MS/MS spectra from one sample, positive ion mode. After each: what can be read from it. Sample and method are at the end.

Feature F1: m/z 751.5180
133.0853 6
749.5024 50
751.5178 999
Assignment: Ion formula C37H76NaO13+; adduct and structure open. Another ion of the same compound would help confirm this. Retention 4.8 min.

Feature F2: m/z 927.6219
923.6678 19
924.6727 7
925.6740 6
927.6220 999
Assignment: Best ion formula, uncertain: C46H93N2O12P2+. Another ion of the same compound would help confirm this. Retention 4.8 min.

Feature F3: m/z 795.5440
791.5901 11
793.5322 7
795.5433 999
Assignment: Best ion formula, uncertain: C39H80NaO14+. Another ion of the same compound would help confirm this. Retention 4.8 min.

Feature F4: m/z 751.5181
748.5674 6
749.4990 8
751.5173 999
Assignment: Ion formula C37H76NaO13+; adduct and structure open. Another ion of the same compound would help confirm this. Retention 4.8 min.

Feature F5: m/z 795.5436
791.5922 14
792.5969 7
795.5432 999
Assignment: Best ion formula, uncertain: C39H80NaO14+. Another ion of the same compound would help confirm this. Retention 4.8 min.

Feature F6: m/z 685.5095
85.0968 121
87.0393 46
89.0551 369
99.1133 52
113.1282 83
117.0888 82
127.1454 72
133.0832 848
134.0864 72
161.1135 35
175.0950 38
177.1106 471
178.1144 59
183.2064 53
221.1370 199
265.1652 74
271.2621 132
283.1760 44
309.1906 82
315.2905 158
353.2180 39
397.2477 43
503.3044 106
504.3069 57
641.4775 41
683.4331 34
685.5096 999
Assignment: Best ion formula, uncertain: C35H73O12+. This scan alone may not settle the call. Retention 4.8 min.

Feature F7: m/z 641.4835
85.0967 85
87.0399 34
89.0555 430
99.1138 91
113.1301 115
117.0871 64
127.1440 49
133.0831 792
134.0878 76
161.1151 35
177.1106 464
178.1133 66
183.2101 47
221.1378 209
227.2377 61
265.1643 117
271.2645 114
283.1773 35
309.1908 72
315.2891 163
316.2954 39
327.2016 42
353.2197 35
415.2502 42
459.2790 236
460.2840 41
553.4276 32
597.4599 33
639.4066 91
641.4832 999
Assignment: Ion formula C33H69O11+; adduct and structure open. Retention 4.8 min.

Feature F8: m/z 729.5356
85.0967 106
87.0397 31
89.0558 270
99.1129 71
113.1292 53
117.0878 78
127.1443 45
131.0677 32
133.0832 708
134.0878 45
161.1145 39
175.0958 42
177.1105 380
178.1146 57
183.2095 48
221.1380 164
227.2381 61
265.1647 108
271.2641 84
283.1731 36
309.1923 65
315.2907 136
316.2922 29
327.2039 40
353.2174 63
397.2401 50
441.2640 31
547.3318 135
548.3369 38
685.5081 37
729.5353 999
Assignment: Ion formula C37H77O13+; adduct and structure open. Retention 4.8 min.

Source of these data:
Sample origin: Homo sapiens
MS platform: maXis
Material: skin
Clinical group: healthy
Title: DrugMetabolism
Accession: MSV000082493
